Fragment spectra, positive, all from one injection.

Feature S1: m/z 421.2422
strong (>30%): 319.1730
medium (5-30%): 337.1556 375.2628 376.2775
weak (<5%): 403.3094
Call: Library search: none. No confident formula. RT = 10.7 min

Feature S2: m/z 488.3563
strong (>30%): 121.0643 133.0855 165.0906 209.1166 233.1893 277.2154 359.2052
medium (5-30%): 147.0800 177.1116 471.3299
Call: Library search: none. No confident formula. Small ions: 133.0855 C6H13O3+, 121.0643 C8H9O+. RT = 10.8 min

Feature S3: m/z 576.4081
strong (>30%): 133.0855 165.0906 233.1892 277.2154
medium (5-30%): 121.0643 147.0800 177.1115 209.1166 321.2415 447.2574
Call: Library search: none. No confident formula. Small ions: 133.0855 C6H13O3+, 121.0643 C8H9O+. RT = 10.7 min

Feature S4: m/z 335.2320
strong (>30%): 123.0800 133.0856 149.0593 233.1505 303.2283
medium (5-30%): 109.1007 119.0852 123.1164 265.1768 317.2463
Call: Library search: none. No confident formula. Small ions: 133.0856 C6H13O3+, 123.1164 C9H15+, 123.0800 C8H11O+, 119.0852 C9H11+, 109.1007 C8H13+. RT = 10.5 min

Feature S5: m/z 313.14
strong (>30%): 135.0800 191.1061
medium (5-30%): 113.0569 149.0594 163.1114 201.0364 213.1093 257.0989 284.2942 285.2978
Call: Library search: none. No confident formula. Small ions: 163.1114 C11H15O+, 135.0800 C9H11O+. RT = 10.9 min

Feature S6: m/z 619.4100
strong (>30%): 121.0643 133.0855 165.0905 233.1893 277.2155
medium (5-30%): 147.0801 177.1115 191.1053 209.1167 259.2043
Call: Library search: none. No confident formula. Small ions: 133.0855 C6H13O3+, 121.0643 C8H9O+. RT = 10.7 min

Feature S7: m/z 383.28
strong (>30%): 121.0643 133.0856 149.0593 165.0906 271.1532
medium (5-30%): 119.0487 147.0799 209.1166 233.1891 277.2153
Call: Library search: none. No confident formula. Small ions: 133.0856 C6H13O3+, 121.0643 C8H9O+. RT = 10.4 min

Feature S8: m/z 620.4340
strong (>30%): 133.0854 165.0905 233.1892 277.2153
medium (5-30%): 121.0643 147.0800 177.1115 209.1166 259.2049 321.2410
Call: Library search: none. No confident formula. Small ions: 133.0854 C6H13O3+, 121.0643 C8H9O+. RT = 10.7 min

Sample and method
Source: Homo sapiens
Mass spectrometer: LTQ Orbitrap Velos
This injection: method: lipidomics, positive mode, HSS T3 column, LTQ Orbitrap Velos; extract: MPLEx chloroform phase (lipids); material: primary human microvascular endothelial cells; time: 24 h; treatment: icMERS-CoV infection
Data set: Primary human microvascular endothelial cells lipidome response to an icMERS (GNPS)
